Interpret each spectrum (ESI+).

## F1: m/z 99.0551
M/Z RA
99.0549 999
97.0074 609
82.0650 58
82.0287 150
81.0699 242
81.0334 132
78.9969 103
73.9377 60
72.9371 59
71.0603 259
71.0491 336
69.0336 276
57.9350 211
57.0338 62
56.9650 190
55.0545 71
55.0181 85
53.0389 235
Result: Composition C4H7N2O+; not identified further. Elutes at 4.4 min.

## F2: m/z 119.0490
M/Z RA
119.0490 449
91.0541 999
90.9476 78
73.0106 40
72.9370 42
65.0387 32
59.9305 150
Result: Ion formula probably C8H7O+. May be an in-source fragment. Elutes at 4.5 min.
Assigned peaks: 91.0541 = C7H7+ loss of CO; 119.0490 = C8H7O+ precursor

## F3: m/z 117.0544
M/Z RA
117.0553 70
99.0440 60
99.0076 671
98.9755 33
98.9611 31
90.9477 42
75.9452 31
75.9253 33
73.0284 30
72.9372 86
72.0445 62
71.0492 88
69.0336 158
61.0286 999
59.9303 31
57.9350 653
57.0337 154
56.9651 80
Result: Ion C5H9O3+, likely [M+H]+ of C5H8O3; structure open. Elutes at 4.5 min.

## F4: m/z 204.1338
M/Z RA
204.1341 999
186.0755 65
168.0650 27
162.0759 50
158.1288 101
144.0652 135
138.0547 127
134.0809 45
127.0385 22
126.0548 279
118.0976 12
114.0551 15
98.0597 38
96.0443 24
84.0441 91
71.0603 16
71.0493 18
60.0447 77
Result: Ion formula probably C8H18N3O3+. Elutes at 4.5 min.
Assigned peaks: 60.0447 = C2H6NO+ loss of C6H12N2O2; 71.0493 = C4H7O+ loss of C4H11N3O2; 71.0603 = C3H7N2+ loss of C5H11NO3; 84.0441 = C4H6NO+ loss of C4H12N2O2; 96.0443 = C5H6NO+ loss of C3H12N2O2; 98.0597 = C5H8NO+ loss of C3H10N2O2; 114.0551 = C5H8NO2+ loss of C3H10N2O; 118.0976 = C4H12N3O+ loss of C4H6O2; 126.0548 = C6H8NO2+ loss of C2H10N2O; 134.0809 = C5H12NO3+ loss of C3H6N2; 144.0652 = C6H10NO3+ loss of C2H8N2; 158.1288 = C7H16N3O+ loss of CH2O2; 204.1341 = C8H18N3O3+ precursor

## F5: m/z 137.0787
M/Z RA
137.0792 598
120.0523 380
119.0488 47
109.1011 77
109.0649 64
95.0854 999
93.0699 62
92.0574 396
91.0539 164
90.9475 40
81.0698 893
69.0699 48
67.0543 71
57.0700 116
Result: Composition C8H10NO+; not identified further. The selected precursor is its M+1 isotope peak. Elutes at 4.5 min.

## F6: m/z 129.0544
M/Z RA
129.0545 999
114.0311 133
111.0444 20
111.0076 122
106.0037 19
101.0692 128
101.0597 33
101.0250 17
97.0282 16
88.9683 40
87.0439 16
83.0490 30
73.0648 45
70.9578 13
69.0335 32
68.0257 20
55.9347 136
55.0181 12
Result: Ion C6H9O3+, likely [M+H]+ of C6H8O3; structure open. Elutes at 4.5 min.

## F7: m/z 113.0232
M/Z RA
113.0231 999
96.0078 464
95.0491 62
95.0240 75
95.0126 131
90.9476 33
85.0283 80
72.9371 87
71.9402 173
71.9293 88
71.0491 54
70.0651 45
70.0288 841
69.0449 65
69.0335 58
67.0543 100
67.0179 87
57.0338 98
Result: Composition C5H5O3+; not identified further. A better scan would help confirm this. Elutes at 4.5 min.

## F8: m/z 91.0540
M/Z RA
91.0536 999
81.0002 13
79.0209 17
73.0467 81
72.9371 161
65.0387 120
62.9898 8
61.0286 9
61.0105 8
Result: Ion formula probably C7H7+. May be an in-source fragment. Elutes at 4.5 min.

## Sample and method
Organism or sample type: Homo sapiens
Preparation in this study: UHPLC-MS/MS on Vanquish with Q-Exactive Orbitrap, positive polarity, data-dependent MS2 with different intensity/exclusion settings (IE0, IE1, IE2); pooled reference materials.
Sample: material: meconium; method: LC-MS/MS positive, data-dependent MS2 setting IE2
Study: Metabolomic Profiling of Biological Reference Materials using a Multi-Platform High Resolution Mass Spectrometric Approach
Tags: Metabolomics, Biofluid
